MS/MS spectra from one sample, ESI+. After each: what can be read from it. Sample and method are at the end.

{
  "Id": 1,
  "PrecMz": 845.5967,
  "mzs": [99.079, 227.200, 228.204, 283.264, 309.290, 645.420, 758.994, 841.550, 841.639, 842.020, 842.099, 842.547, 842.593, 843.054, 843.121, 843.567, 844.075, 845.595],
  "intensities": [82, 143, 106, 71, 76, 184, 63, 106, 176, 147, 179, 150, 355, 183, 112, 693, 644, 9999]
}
Ion formula probably C44H86NaO13+. This scan alone may not settle the call. Elutes at 8.7 min.

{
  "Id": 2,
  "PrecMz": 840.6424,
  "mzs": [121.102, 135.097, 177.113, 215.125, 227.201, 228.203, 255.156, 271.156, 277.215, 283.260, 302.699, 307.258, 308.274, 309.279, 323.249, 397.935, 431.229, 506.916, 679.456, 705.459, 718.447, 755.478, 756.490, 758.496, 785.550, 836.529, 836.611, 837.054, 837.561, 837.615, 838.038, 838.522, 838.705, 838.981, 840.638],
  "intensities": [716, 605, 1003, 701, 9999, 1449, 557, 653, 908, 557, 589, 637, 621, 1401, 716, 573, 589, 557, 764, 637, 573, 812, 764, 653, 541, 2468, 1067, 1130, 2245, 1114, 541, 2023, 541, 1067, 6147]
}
Ion formula probably C44H90NO13+. This scan alone may not settle the call. Elutes at 8.7 min.

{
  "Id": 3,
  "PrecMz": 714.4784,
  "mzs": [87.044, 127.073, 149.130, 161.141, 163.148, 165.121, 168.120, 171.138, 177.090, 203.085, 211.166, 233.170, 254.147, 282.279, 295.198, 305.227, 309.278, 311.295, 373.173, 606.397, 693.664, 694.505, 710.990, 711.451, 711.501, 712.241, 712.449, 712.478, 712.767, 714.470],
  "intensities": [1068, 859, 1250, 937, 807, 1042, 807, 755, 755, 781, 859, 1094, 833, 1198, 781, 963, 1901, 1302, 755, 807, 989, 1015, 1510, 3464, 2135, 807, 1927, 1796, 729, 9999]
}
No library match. Formula: undetermined. Fragments with one fitting formula: 171.138 C10H19O2+, 163.148 C12H19+, 87.044 C4H7O2+. Elutes at 8.7 min.
